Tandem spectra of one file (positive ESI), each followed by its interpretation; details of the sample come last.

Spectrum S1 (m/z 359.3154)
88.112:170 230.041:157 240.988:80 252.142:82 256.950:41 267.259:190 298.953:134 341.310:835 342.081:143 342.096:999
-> Tentative composition C21H43O4+. This scan alone may not settle the call. Eluted at 3.5 min.

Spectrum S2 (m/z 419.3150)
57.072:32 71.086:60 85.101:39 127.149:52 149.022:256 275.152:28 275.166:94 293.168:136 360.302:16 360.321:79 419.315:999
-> The ion is C26H43O4+. This scan alone may not settle the call. Eluted at 4.4 min.

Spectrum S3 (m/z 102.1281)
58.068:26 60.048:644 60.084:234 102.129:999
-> Tentative composition C6H16N+. Eluted at 7.1 min.

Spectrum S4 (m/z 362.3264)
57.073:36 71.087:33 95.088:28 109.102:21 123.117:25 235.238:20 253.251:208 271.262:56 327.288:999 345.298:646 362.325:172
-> Likely the lipid MG 17:0 (C20H40O4, [M+NH4]+). Eluted at 3.1 min.
Peaks:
- m/z 253.251 C17H33O+
- m/z 271.262 C17H35O2+ (loss of C3H9NO2)
- m/z 327.288 C20H39O3+ (loss of H2O + NH3)
- m/z 345.298 C20H41O4+ (loss of NH3)
- m/z 362.325 C20H44NO4+ (precursor)

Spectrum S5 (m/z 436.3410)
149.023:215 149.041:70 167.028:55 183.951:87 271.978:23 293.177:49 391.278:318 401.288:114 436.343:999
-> The ion is C26H46NO4+. This scan alone may not settle the call. Eluted at 3.1 min.

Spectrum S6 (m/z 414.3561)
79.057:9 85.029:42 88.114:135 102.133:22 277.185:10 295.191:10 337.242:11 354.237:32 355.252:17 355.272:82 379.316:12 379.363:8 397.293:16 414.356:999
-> Tentative composition C24H48NO4+. This scan alone may not settle the call. Eluted at 2.0 min.

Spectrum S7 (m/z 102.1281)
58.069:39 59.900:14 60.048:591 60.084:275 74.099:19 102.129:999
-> Tentative composition C6H16N+. Eluted at 7.5 min.

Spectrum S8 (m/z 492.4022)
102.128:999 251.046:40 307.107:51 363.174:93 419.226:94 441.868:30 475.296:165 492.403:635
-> By mass alone: 102.128 C6H16N+. Tentative formulas, best first: C30H54NO4+ (37% of fragment height). Eluted at 9.0 min.

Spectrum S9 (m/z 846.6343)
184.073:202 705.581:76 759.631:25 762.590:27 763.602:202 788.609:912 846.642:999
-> Likely formula C50H88NO7P ([M+H]+, ion C50H89NO7P+). Eluted at 7.3 min.
Peaks:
- m/z 184.073 C5H15NO4P+
- m/z 763.602 C46H84O6P+ (loss of C4H5NO)
- m/z 788.609 C48H85O6P+•
- m/z 846.642 C50H89NO7P+ (precursor)

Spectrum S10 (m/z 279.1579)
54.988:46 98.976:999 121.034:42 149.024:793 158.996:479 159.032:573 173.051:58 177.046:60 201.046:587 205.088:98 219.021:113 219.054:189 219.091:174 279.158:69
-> Probably not a sample metabolite as such: calcium adduct ion, CaC10H27N2O4+. Eluted at 3.1 min.

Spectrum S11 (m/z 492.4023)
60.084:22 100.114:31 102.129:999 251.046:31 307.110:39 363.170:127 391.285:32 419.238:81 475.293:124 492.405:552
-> Tentative composition C30H54NO4+. This spectrum alone may not be enough to confirm it. Eluted at 8.7 min.

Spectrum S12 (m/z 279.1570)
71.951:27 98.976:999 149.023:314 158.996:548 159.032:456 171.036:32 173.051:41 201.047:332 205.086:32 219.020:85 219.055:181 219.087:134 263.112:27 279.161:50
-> Probably not a sample metabolite as such: calcium adduct ion, CaC10H27N2O4+. Eluted at 0.9 min.

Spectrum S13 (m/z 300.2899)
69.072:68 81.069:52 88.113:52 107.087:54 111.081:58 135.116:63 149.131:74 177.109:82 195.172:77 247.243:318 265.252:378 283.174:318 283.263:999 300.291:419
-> Tentative composition C18H38NO2+. This scan alone may not settle the call. Eluted at 3.3 min.
Peaks:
- m/z 81.069 C6H9+
- m/z 111.081 C7H11O+
- m/z 247.243 C18H31+ (loss of 2 H2O + NH3)
- m/z 265.252 C18H33O+ (loss of H2O + NH3)
- m/z 283.263 C18H35O2+ (loss of NH3)
- m/z 300.291 C18H38NO2+ (precursor)

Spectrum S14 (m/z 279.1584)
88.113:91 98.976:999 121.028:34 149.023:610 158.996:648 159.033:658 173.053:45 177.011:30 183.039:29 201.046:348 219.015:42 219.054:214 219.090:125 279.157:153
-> Probably not a sample metabolite as such: calcium adduct ion, CaC10H27N2O4+. Eluted at 3.5 min.

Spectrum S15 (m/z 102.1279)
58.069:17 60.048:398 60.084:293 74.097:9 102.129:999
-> Tentative composition C6H16N+. Eluted at 3.0 min.

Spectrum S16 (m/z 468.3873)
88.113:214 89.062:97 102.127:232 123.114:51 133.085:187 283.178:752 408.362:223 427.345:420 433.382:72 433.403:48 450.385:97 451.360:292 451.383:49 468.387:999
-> The ion is C24H54NO7+. This scan alone may not settle the call. Eluted at 4.9 min.

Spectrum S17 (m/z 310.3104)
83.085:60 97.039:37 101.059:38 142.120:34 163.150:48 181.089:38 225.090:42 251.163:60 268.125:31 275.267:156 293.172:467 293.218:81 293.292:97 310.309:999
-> Tentative composition C20H40NO+. This scan alone may not settle the call. Eluted at 3.4 min.

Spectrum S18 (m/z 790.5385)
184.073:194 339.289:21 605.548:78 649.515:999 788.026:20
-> Tentative composition C45H77NO8P+. Eluted at 6.4 min.

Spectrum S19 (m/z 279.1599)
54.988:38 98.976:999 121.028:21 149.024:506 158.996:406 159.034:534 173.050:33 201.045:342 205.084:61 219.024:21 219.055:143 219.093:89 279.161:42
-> Probably not a sample metabolite as such: calcium adduct ion, CaC10H27N2O4+. Eluted at 9.0 min.

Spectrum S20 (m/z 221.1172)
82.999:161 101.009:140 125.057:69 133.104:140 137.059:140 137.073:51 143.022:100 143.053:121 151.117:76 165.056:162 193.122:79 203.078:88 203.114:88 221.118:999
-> Tentative composition C13H17O3+. Eluted at 0.8 min.

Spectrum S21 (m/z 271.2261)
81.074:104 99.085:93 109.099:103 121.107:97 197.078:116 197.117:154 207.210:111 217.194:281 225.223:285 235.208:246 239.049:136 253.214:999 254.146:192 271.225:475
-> The ion is C16H31O3+. This scan alone may not settle the call. Eluted at 0.7 min.

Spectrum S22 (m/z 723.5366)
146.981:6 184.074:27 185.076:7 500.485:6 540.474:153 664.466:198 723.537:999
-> Likely formula C39H77N2O6P ([M+Na]+, ion C39H77N2NaO6P+). Likely class: Sphingolipids. Eluted at 5.1 min.
Peaks:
- m/z 540.474 C34H63NNaO2+
- m/z 664.466 C36H68NNaO6P+ (loss of C3H9N)
- m/z 723.537 C39H77N2NaO6P+ (precursor)

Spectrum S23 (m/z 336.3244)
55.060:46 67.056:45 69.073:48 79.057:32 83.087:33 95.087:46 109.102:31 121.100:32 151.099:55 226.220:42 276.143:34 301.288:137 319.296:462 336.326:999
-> Tentative composition C22H42NO+. Eluted at 1.8 min.

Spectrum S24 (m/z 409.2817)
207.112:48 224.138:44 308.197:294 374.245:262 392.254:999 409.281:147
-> Tentative composition C21H37N4O4+. Eluted at 0.9 min.
Peaks:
- m/z 207.112 C11H15N2O2+
- m/z 308.197 C16H26N3O3+
- m/z 374.245 C21H32N3O3+ (loss of H2O + NH3)
- m/z 392.254 C21H34N3O4+ (loss of NH3)
- m/z 409.281 C21H37N4O4+ (precursor)
Ranked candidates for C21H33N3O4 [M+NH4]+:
- CC(C)(C)C(=O)Nc1cc(NC(=O)C(C)(C)C)c(O)c(NC(=O)C(C)(C)C)c1 (in silico) 17%
- something else 83%

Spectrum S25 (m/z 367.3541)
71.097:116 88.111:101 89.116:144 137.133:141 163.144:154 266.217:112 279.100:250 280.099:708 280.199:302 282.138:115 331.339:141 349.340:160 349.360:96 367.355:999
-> By mass alone: 163.144 C7H19N2O2+, 137.133 C10H17+, 88.111 C5H14N+. Eluted at 4.8 min.

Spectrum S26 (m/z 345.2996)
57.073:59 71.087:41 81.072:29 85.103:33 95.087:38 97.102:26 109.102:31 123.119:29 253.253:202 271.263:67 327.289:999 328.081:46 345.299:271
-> Tentatively the lipid MG 17:0 (C20H40O4, [M+H]+). Eluted at 3.2 min.
Peaks:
- m/z 253.253 C17H33O+ (loss of C3H8O3)
- m/z 271.263 C17H35O2+ (loss of C3H6O2)
- m/z 327.289 C20H39O3+ (loss of H2O)
- m/z 345.299 C20H41O4+ (precursor)

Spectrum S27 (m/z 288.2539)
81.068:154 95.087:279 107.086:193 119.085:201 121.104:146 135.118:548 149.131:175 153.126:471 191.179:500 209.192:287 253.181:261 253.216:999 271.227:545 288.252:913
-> The ion is C16H34NO3+. This scan alone may not settle the call. Eluted at 0.9 min.

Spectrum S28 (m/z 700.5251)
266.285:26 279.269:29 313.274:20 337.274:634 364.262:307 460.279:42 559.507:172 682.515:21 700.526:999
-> Tentatively the lipid PE O-34:3 (C39H74NO7P, [M+H]+). Eluted at 6.8 min.
Peaks:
- m/z 266.285 C18H36N+
- m/z 279.269 C19H35O+
- m/z 337.274 C21H37O3+
- m/z 460.279 C23H43NO6P+
- m/z 559.507 C37H67O3+
- m/z 700.526 C39H75NO7P+ (precursor)

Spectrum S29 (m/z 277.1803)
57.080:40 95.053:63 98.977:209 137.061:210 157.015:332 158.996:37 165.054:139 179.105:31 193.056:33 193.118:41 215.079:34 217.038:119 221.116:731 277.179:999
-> The ion is C17H25O3+. This scan alone may not settle the call. Eluted at 0.8 min.
Peaks:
- m/z 137.061 C8H9O2+
- m/z 165.054 C9H9O3+
- m/z 221.116 C13H17O3+ (loss of C4H8)
- m/z 277.179 C17H25O3+ (precursor)

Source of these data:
Sample origin: Mus musculus
Sample metadata: health: diabetic; material: kidney; enos background: +/+; genotype: db/db
Dataset: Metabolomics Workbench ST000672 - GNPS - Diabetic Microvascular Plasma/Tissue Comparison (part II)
Keywords: Metabolomics Workbench, ST000672, MS analysis
